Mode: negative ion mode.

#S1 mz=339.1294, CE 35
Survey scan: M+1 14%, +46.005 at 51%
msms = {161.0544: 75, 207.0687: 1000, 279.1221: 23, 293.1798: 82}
Tentative composition C13H23O10-. This ion alone may not settle the call. Much of the strong signal is not assigned to this ion. Retention 25.9 min.

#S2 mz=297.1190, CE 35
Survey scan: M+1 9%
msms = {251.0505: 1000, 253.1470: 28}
Tentative composition C11H21O9-. This scan alone may not settle the call. Much of the strong signal is not assigned to this ion. Retention 25.9 min.

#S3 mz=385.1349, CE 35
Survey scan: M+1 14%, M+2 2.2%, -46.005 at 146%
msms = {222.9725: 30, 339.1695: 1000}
Tentative composition C14H25O12-. This scan alone may not settle the call. Much of the strong signal is not assigned to this ion. Retention 26.0 min.

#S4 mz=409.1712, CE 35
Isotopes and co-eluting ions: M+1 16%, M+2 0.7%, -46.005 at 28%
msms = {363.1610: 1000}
The ion is C17H29O11-. This scan alone may not settle the call. Retention 26.0 min.

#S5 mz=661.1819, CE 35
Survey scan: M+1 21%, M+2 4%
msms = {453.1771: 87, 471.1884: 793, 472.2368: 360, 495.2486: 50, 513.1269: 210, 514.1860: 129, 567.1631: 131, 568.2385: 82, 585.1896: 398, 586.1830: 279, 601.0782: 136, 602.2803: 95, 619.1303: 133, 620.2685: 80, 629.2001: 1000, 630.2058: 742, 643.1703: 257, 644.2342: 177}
Neutral losses: H2O to 643.1703. Tentative formulas, best first: C28H39O14P2- (73% of fragment height). The first would be C28H40O14P2 as [M-H]-. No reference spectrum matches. Retention 26.0 min.

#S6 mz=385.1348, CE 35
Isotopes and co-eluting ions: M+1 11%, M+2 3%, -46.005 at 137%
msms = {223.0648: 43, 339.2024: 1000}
Tentative composition C14H25O12-. This scan alone may not settle the call. Much of the strong signal is not assigned to this ion. Retention 26.1 min.

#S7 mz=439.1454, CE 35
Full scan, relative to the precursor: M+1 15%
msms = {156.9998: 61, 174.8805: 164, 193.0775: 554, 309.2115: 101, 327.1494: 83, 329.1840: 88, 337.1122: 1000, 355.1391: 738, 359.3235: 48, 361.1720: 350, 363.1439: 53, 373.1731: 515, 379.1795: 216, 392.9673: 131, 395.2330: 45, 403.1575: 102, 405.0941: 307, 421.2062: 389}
Tentative composition C17H27O13-. This scan alone may not settle the call. Much of the strong signal is not assigned to this ion. Retention 26.2 min.

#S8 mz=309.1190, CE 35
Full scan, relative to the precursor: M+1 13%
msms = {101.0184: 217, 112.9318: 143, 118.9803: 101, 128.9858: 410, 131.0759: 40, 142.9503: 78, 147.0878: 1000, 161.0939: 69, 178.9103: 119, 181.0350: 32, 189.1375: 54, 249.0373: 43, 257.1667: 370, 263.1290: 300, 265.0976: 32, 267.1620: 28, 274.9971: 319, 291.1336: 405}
Tentative composition C12H21O9-. This scan alone may not settle the call. Much of the strong signal is not assigned to this ion. Retention 26.2 min.

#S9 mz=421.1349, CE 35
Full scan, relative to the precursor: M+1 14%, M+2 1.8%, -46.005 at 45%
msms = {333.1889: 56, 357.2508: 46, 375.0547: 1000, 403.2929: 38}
The ion is C17H25O12-. This scan alone may not settle the call. Much of the strong signal is not assigned to this ion. Retention 26.2 min.

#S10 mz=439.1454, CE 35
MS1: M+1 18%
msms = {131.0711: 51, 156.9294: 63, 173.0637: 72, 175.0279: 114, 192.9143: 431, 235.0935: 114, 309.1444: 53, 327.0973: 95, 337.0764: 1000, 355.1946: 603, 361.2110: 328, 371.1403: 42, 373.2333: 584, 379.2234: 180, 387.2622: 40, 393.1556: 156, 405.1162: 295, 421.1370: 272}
Tentative composition C17H27O13-. Much of the strong signal is not assigned to this ion. Retention 26.3 min.

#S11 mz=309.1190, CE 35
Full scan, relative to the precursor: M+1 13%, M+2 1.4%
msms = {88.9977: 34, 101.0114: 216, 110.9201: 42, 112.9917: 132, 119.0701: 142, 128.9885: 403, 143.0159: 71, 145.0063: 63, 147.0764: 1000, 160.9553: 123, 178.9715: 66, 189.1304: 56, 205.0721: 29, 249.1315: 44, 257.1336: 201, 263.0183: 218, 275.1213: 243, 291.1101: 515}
Tentative composition C12H21O9-. This scan alone may not settle the call. Much of the strong signal is not assigned to this ion. Retention 26.3 min.

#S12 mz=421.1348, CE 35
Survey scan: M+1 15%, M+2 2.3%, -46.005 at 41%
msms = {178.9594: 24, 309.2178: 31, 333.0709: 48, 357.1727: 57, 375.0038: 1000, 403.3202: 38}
The ion is C17H25O12-. This scan alone may not settle the call. Much of the strong signal is not assigned to this ion. Retention 26.3 min.

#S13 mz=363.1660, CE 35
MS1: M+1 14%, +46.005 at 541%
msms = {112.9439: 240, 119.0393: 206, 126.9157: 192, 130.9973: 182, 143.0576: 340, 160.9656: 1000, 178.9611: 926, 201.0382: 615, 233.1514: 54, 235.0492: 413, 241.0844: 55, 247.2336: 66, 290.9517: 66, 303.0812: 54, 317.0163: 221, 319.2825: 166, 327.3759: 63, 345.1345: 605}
Tentative composition C16H27O9-. This ion alone may not settle the call. Much of the strong signal is not assigned to this ion. Retention 26.4 min.

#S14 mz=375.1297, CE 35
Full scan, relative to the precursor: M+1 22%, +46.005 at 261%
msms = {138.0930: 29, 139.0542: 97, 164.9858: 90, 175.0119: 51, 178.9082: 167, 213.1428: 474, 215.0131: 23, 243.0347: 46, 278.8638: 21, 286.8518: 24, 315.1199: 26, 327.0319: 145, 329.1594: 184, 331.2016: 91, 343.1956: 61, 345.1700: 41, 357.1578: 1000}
The ion is C16H23O10-. This ion alone may not settle the call. Much of the strong signal is not assigned to this ion. Retention 26.4 min.

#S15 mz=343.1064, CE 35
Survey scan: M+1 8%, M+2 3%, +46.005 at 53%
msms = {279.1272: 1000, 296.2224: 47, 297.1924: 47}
Tentative formulas, best first: C14H20N2O6P- (60% of fragment height); C12H23O9S- (60% of fragment height). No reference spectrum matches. Retention 26.5 min.

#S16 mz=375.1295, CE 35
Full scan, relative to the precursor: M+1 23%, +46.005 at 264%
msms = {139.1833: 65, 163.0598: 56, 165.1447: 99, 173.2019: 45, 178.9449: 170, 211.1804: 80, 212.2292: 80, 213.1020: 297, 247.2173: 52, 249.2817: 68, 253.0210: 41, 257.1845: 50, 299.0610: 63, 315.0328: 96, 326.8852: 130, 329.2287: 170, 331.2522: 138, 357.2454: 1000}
The ion is C16H23O10-. This ion alone may not settle the call. Much of the strong signal is not assigned to this ion. Retention 26.5 min.

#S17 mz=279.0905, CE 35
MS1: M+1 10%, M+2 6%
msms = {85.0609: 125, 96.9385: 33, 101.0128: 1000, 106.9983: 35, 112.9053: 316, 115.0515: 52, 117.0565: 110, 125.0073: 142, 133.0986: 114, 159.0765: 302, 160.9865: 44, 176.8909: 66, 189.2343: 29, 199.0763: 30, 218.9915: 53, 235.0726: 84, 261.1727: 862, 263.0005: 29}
Formula: undetermined. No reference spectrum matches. Retention 26.5 min.

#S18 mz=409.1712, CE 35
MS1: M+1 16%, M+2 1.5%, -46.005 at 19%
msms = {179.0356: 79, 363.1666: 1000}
Neutral losses: CH2O2 to 363.1666. Tentative composition C17H29O11-. This scan alone may not settle the call. Retention 26.6 min.

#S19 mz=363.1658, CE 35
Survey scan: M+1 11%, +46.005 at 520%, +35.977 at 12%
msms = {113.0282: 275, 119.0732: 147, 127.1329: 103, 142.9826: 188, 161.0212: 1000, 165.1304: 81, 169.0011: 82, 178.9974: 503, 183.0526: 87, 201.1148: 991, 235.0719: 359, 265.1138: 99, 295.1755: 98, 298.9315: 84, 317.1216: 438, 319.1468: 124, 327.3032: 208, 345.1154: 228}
Tentative composition C16H27O9-. This ion alone may not settle the call. Much of the strong signal is not assigned to this ion. Retention 26.6 min.

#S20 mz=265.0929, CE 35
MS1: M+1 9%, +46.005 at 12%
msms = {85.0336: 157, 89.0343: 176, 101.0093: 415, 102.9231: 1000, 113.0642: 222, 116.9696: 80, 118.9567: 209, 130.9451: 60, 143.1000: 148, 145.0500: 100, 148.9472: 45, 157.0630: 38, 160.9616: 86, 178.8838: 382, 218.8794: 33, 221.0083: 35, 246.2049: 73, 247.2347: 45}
Tentative composition C10H17O8-. Much of the strong signal is not assigned to this ion. Retention 26.6 min.

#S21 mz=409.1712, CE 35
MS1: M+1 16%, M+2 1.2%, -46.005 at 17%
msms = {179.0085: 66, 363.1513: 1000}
Tentative composition C17H29O11-. This scan alone may not settle the call. Much of the strong signal is not assigned to this ion. Retention 26.6 min.

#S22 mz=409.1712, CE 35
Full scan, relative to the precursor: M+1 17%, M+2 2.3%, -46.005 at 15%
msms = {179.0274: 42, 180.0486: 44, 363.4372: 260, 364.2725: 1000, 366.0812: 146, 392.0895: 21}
Tentative composition C17H29O11-. This scan alone may not settle the call. Much of the strong signal is not assigned to this ion. Retention 26.7 min.

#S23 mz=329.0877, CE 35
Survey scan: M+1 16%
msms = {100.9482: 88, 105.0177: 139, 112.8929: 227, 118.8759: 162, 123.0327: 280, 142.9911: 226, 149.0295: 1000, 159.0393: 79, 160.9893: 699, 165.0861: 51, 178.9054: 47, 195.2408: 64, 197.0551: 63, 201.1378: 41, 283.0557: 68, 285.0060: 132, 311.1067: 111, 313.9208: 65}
Tentative composition C14H17O9-. Much of the strong signal is not assigned to this ion. Retention 26.7 min.

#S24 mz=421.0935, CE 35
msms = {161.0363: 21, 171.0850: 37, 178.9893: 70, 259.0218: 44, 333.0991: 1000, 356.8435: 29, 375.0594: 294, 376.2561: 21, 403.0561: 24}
Formula: undetermined. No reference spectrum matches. The spectrum may be mixed. Retention 26.7 min.

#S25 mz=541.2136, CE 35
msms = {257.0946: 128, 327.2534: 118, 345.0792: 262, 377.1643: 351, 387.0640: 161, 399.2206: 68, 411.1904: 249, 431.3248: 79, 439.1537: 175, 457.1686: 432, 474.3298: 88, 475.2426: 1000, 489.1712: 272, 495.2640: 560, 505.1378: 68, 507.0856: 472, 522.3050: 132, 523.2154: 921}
Tentative composition C22H37O15-. This scan alone may not settle the call. Much of the strong signal is not assigned to this ion. The spectrum may be mixed. Retention 26.7 min.

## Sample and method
Listed for the study as a whole: Petroselinum crispum, blank sample
Acquired on: LTQ-FT (Thermo Fisher Scientific)
Run details: cultivar: Paramount; tissue: shoot; organism: Petroselinum crispum
Study: LC-MS analysis of parsley
